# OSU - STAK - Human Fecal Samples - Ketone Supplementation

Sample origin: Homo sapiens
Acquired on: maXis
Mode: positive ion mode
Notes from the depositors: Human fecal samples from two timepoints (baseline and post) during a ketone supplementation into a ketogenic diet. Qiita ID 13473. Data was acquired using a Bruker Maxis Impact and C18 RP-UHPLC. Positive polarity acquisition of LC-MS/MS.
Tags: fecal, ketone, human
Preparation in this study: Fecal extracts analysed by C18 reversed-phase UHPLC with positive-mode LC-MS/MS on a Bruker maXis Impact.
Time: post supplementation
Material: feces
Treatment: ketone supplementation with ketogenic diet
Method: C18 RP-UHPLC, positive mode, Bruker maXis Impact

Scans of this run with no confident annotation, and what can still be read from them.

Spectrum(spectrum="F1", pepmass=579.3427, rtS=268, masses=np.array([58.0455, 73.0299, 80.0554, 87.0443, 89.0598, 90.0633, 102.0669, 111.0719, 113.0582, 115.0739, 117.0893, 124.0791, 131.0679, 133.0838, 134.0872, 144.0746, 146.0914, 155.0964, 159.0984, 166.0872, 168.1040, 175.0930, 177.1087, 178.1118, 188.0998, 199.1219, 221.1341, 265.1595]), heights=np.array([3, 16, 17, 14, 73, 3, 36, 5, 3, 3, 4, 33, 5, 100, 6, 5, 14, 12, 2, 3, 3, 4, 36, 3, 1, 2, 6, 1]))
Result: Fragments with one fitting formula: 146.0914 C5H12N3O2+, 89.0598 C4H9O2+, 87.0443 C4H7O2+, 73.0299 C3H5O2+. No confident formula. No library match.

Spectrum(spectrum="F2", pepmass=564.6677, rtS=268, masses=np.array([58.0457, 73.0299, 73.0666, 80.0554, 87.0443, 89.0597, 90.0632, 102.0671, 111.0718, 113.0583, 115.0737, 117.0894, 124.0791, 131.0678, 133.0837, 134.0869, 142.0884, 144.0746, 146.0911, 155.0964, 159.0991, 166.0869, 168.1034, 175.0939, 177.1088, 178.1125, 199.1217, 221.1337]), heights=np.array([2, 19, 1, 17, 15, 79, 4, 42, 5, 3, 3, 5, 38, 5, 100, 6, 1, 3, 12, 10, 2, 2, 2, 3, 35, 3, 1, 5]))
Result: Fragments with one fitting formula: 146.0911 C5H12N3O2+, 89.0597 C4H9O2+, 87.0443 C4H7O2+, 73.0299 C3H5O2+. No confident formula. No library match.

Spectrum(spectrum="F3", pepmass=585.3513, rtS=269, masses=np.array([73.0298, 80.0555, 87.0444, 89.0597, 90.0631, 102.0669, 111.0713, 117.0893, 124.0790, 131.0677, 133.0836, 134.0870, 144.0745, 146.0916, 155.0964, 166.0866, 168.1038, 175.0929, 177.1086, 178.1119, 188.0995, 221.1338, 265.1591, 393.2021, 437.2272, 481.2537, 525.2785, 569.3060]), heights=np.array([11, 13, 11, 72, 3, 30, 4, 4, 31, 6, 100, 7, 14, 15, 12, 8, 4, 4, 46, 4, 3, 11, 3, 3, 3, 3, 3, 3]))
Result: Fragments with one fitting formula: 89.0597 C4H9O2+, 87.0444 C4H7O2+, 73.0298 C3H5O2+. No confident formula. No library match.

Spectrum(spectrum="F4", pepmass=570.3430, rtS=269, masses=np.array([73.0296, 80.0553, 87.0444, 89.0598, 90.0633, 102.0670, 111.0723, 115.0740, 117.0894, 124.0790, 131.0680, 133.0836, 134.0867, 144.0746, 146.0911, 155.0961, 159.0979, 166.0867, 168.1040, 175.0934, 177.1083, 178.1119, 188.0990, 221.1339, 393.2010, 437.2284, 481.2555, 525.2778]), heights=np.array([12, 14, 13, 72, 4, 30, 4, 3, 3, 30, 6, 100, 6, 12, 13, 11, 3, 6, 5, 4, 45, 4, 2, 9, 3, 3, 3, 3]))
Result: Fragments with one fitting formula: 146.0911 C5H12N3O2+, 89.0598 C4H9O2+, 87.0444 C4H7O2+, 73.0296 C3H5O2+. No confident formula. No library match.

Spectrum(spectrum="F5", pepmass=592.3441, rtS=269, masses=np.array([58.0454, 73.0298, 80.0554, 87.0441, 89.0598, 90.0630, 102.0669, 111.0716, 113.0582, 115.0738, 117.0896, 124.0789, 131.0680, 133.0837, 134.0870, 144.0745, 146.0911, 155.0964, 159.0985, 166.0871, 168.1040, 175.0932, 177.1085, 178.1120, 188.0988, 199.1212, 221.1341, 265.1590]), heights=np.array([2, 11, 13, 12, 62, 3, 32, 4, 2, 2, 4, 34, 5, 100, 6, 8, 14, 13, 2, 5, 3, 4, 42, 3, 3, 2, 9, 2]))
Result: Fragments with one fitting formula: 146.0911 C5H12N3O2+, 89.0598 C4H9O2+, 87.0441 C4H7O2+, 73.0298 C3H5O2+. No confident formula. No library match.

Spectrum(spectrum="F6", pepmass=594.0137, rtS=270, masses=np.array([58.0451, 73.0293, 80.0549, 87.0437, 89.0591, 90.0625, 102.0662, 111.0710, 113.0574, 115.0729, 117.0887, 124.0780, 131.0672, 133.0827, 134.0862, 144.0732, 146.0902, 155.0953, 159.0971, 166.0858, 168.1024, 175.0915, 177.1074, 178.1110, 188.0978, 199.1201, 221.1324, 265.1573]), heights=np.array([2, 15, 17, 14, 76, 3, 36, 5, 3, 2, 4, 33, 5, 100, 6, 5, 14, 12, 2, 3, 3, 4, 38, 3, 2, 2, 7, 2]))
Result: Fragments with one fitting formula: 89.0591 C4H9O2+, 87.0437 C4H7O2+, 73.0293 C3H5O2+. No confident formula. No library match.

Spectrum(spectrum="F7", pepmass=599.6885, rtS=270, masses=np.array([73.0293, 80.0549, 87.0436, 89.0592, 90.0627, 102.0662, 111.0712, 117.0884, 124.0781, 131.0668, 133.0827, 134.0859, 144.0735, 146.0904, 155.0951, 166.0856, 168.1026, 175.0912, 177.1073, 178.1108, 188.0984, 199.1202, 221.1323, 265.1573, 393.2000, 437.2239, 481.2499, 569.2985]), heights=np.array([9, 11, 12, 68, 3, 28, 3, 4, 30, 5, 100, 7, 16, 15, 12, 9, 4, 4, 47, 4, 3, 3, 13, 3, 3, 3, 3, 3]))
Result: Fragments with one fitting formula: 89.0592 C4H9O2+, 87.0436 C4H7O2+, 73.0293 C3H5O2+. No confident formula. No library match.

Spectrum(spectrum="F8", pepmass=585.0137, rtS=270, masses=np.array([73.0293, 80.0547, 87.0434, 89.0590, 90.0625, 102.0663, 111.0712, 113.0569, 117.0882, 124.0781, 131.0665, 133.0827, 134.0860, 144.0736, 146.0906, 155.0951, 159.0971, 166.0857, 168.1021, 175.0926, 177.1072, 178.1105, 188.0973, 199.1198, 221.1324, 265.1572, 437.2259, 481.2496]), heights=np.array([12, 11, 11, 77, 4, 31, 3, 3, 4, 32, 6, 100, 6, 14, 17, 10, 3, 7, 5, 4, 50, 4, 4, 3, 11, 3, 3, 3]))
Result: Fragments with one fitting formula: 89.0590 C4H9O2+, 87.0434 C4H7O2+, 73.0293 C3H5O2+. No confident formula. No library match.

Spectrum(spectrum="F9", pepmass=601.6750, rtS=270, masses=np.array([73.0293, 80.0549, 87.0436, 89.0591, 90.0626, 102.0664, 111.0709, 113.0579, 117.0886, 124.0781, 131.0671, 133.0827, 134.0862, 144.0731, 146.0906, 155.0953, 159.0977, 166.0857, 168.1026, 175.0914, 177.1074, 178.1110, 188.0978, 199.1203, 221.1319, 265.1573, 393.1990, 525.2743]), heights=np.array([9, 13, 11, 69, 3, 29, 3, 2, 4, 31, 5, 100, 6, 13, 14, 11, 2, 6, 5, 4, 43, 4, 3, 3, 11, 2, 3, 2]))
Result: Fragments with one fitting formula: 89.0591 C4H9O2+, 87.0436 C4H7O2+, 73.0293 C3H5O2+. No confident formula. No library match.

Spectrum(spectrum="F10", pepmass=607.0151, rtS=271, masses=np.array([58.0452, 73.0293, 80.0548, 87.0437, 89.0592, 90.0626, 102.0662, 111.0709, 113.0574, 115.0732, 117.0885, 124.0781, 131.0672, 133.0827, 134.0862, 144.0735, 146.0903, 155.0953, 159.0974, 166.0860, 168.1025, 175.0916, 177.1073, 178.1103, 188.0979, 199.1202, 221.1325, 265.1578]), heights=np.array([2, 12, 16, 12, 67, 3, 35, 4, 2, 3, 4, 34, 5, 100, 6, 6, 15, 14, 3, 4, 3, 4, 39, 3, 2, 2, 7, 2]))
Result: Fragments with one fitting formula: 89.0592 C4H9O2+, 87.0437 C4H7O2+, 73.0293 C3H5O2+. No confident formula. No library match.

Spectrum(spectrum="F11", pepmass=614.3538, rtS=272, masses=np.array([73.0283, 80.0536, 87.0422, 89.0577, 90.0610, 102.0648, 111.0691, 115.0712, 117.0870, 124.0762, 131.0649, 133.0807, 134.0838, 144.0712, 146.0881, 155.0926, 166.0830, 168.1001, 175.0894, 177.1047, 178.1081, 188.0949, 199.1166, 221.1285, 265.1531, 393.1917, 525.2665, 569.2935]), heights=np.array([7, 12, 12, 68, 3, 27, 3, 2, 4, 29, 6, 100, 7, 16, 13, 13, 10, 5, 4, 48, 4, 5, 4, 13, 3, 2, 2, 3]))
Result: Fragments with one fitting formula: 102.0648 C3H8N3O+, 73.0283 C3H5O2+. No confident formula. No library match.

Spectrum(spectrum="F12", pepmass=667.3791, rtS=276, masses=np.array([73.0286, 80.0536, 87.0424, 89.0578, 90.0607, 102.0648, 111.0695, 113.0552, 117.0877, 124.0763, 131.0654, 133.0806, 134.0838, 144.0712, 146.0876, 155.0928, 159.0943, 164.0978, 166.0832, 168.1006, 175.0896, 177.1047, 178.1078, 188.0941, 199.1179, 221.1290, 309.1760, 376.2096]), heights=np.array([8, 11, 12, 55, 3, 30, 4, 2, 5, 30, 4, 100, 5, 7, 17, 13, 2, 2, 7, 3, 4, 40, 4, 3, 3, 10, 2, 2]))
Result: Fragments with one fitting formula: 102.0648 C3H8N3O+, 73.0286 C3H5O2+. No confident formula. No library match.

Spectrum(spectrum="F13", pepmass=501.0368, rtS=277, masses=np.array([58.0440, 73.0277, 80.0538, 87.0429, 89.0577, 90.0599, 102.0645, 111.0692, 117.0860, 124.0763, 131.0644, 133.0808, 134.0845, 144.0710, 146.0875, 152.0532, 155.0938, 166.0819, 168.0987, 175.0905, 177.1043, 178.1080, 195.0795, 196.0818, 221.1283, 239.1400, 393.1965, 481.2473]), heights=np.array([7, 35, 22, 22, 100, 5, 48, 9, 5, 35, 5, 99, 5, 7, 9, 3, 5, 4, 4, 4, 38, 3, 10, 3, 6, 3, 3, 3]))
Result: Fragments with one fitting formula: 87.0429 C4H7O2+, 73.0277 C3H5O2+. No confident formula. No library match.

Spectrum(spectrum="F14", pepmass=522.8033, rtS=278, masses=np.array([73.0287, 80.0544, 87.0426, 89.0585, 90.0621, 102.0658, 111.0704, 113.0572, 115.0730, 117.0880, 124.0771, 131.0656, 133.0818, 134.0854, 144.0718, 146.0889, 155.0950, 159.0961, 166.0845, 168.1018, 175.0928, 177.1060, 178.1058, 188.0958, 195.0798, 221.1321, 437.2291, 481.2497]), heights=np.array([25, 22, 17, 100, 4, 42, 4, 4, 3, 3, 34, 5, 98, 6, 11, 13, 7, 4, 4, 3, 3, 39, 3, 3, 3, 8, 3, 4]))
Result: Fragments with one fitting formula: 89.0585 C4H9O2+, 87.0426 C4H7O2+, 73.0287 C3H5O2+. No confident formula. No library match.

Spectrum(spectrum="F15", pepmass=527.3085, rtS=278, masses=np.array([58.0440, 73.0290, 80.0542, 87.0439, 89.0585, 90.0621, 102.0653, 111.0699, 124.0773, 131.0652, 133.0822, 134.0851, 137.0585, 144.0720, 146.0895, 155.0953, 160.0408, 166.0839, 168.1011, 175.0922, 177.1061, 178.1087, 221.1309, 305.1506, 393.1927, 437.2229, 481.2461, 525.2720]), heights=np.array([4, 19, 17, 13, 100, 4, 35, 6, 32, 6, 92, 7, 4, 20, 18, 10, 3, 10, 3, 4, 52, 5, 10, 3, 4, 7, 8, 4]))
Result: Fragments with one fitting formula: 89.0585 C4H9O2+, 87.0439 C4H7O2+, 73.0290 C3H5O2+. No confident formula. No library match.

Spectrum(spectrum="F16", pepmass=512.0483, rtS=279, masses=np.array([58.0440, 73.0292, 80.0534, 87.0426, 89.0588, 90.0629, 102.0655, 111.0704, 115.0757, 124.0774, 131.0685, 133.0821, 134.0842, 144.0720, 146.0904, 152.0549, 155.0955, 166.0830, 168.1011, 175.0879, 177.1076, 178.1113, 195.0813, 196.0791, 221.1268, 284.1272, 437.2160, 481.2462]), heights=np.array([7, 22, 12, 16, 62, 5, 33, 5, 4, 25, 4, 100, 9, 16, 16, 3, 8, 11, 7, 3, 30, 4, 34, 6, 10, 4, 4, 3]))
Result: Fragments with one fitting formula: 89.0588 C4H9O2+, 87.0426 C4H7O2+, 73.0292 C3H5O2+. No confident formula. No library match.

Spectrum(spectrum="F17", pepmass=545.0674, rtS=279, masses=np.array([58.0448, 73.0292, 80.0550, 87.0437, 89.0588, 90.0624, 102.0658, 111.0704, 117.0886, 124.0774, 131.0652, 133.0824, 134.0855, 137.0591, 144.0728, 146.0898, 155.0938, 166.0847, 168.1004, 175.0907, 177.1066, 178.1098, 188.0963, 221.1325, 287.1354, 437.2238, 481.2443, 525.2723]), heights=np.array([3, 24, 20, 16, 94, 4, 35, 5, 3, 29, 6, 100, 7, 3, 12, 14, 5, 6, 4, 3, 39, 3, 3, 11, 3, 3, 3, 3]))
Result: Fragments with one fitting formula: 89.0588 C4H9O2+, 87.0437 C4H7O2+, 73.0292 C3H5O2+. No confident formula. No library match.

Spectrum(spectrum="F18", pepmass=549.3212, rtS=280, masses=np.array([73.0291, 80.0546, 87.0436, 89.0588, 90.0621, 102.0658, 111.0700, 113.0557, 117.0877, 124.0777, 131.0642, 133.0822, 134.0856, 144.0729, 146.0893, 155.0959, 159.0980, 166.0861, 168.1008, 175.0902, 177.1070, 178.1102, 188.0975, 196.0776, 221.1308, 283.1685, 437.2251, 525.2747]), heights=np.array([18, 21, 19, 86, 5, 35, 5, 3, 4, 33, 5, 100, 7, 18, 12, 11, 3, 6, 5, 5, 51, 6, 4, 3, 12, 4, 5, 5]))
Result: Fragments with one fitting formula: 89.0588 C4H9O2+, 87.0436 C4H7O2+, 73.0291 C3H5O2+. No confident formula. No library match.

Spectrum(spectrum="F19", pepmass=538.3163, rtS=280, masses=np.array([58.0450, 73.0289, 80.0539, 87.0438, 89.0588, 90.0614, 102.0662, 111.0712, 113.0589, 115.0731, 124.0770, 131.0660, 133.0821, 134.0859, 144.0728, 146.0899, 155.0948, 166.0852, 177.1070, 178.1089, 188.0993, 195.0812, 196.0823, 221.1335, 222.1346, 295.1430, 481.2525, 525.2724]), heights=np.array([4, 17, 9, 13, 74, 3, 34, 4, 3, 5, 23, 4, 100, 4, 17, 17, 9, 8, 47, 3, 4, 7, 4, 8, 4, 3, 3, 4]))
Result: Fragments with one fitting formula: 89.0588 C4H9O2+, 87.0438 C4H7O2+, 73.0289 C3H5O2+. No confident formula. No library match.
